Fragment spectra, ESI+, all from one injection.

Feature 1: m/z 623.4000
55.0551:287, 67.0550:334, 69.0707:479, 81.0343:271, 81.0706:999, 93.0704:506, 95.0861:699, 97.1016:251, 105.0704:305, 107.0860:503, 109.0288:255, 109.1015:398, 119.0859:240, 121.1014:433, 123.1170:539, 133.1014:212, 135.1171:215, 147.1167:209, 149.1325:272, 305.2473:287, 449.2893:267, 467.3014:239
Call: Candidate ion formulas, none certain: C31H59O12+ (77% of fragment height). Top candidate: [M+H]+ of C31H58O12. Assuming C31H59O12+: fragment formulas: 305.2473 C20H33O2+, 149.1325 C11H17+, 147.1167 C11H15+, 135.1171 C10H15+, 133.1014 C10H13+, 123.1170 C9H15+, 121.1014 C9H13+, 119.0859 C9H11+, 109.1015 C8H13+, 109.0288 C6H5O2+, 107.0860 C8H11+, 105.0704 C8H9+, 97.1016 C7H13+, 95.0861 C7H11+, 93.0704 C7H9+, 81.0706 C6H9+, 81.0343 C5H5O+, 69.0707 C5H9+, 67.0550 C5H7+, 55.0551 C4H7+. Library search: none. CE 27.5.

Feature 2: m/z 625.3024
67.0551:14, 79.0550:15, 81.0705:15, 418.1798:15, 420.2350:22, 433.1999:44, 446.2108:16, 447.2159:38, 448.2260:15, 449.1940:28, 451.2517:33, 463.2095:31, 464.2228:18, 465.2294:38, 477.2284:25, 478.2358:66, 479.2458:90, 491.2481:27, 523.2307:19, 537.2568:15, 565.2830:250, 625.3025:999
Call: Mass differences fit C2H4O2 to 565.2830, C6H10O4 to 479.2458. Fragments with one fitting formula: 81.0705 C6H9+, 79.0550 C6H7+. No confident formula. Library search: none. CE 27.5.

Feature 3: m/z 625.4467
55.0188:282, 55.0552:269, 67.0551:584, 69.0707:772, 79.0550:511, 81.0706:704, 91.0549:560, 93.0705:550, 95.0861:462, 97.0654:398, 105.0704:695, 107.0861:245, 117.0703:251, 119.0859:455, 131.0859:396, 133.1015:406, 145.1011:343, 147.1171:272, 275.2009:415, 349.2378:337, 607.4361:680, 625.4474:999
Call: Tentative composition C39H61O6+. (p = 0.81). CE 27.5.
Peak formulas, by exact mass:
55.0188 = C3H3O+
55.0552 = C4H7+
67.0551 = C5H7+
69.0707 = C5H9+
79.0550 = C6H7+
81.0706 = C6H9+
91.0549 = C7H7+
93.0705 = C7H9+
95.0861 = C7H11+
97.0654 = C6H9O+
105.0704 = C8H9+
107.0861 = C8H11+
117.0703 = C9H9+
119.0859 = C9H11+
131.0859 = C10H11+
133.1015 = C10H13+
145.1011 = C11H13+
147.1171 = C11H15+
275.2009 = C18H27O2+
349.2378 = C21H33O4+
607.4361 = C39H59O5+ (loss of H2O)
625.4474 = precursor

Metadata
Organism listed for the study: Camellia sinensis
MS platform: Q Exactive
Study: Reference metabolome of Camellia sinensis, several tissues, redundant spectra removed
